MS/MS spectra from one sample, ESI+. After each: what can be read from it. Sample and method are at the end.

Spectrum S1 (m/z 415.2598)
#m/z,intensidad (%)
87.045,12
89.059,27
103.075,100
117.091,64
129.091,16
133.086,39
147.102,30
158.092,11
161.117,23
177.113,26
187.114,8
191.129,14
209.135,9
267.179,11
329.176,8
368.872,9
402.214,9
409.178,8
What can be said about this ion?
By mass alone: 89.059 C4H9O2+, 87.045 C4H7O2+. Observed at 4.4 min.

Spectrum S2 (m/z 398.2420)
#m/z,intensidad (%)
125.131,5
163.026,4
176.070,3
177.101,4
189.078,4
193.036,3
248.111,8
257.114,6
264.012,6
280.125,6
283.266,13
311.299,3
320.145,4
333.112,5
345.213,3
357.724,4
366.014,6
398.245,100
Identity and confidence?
By mass alone: 125.131 C9H17+. Observed at 6.9 min.

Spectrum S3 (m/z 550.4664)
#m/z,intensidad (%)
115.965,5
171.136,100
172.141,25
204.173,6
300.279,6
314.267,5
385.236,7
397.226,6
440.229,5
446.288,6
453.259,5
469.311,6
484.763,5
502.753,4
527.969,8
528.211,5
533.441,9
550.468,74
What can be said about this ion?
Candidate ion formulas, none certain: C30H64NO7+ (score 0.24, explains 35%); C37H60NO2+ (score 0.15, explains 35%). Observed at 8.6 min.

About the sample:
Species: Homo sapiens
Acquired on: maXis
Study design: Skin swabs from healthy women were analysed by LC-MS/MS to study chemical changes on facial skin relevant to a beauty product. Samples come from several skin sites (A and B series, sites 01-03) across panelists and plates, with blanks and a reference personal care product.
Sample: material: facial skin swab; clinical group: healthy; extract: ethanol-water 1:1; method: C18 reverse phase, ESI positive, maXis
Dataset: Shiseido skin samples
